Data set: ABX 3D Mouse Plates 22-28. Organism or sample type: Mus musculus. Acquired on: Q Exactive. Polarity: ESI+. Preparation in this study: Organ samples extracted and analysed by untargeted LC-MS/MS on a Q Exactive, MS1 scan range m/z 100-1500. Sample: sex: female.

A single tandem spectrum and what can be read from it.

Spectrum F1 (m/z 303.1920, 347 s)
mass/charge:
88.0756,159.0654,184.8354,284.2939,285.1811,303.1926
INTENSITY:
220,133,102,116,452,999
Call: Tentative composition C17H28NaO3+. This scan alone may not settle the call.
